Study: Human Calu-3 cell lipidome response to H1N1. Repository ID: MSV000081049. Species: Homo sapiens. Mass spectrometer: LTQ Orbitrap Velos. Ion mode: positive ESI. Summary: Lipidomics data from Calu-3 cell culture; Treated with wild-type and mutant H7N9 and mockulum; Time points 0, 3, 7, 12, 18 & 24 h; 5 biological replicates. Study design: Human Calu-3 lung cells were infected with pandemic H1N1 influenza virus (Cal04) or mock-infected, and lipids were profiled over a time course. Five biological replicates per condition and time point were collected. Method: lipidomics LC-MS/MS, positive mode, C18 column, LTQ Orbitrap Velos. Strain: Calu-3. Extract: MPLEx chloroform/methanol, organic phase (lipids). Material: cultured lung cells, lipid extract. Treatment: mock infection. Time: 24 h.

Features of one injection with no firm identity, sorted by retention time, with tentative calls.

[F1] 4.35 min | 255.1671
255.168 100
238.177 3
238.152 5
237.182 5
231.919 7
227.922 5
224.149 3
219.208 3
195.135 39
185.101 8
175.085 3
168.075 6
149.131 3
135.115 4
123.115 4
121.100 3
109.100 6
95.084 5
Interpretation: No confident match or formula.

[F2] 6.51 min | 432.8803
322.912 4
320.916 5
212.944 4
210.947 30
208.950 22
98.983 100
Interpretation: Reads as inorganic or metal-containing ion.

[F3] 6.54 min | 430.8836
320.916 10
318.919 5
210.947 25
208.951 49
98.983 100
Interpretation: Reads as inorganic or metal-containing ion.

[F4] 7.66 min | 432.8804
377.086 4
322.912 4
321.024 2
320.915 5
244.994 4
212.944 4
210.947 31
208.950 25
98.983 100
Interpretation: Reads as inorganic or metal-containing ion.

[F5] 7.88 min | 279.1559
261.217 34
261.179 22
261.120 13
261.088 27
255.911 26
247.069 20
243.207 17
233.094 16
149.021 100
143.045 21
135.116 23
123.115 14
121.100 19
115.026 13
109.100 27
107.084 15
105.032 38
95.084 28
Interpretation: No annotation.

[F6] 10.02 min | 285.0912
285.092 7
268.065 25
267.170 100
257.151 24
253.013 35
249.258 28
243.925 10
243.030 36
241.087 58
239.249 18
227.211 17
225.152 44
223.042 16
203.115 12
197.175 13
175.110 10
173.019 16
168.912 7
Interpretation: Precursor loses NH3 to 268.065.

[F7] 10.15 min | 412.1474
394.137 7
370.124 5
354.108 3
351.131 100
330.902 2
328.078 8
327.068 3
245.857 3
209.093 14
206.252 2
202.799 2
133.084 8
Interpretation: Ranked ion formulas (unconfirmed): C22H20F2N3O3+ 0.32.

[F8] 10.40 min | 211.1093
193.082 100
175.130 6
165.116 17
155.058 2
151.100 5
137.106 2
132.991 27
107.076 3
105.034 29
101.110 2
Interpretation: Best ion formula, uncertain: C8H20O4P+. A better scan would help confirm this. Some main peaks are unassigned, so the spectrum may be mixed.

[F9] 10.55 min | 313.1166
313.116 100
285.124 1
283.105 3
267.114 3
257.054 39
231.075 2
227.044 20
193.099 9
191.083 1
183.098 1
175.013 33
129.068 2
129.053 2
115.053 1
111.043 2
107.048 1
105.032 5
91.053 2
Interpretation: Precursor loses C4H8 to 257.054. Ranked ion formulas (unconfirmed): C15H18N2NaO4+ 0.08.

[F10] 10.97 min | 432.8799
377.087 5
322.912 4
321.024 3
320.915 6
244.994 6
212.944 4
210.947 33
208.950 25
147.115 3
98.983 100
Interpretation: Reads as inorganic or metal-containing ion.

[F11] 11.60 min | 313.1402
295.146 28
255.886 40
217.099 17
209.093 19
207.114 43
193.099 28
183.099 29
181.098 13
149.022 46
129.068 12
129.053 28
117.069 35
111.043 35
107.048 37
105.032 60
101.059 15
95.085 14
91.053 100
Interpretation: Precursor loses C5H8O4 to 181.098.

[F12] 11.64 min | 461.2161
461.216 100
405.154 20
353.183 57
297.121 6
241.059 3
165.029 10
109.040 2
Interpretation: Precursor loses C4H8 to 405.154. Ranked ion formulas (unconfirmed): C24H30N4NaO4+ 0.09.

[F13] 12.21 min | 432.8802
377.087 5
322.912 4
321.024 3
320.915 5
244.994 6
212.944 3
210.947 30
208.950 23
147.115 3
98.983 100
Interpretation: Reads as inorganic or metal-containing ion.

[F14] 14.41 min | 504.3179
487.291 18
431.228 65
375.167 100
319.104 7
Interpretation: Precursor loses NH3 to 487.291. Ranked ion formulas (unconfirmed): C26H50NO4S2+ 0.26.

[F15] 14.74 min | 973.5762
487.291 5
431.228 43
375.167 100 C21H24N2NaO3+
319.105 10 C17H16N2NaO3+
Interpretation: Best ion formula, uncertain: C54H82N2NaO12+. A better scan would help confirm this.
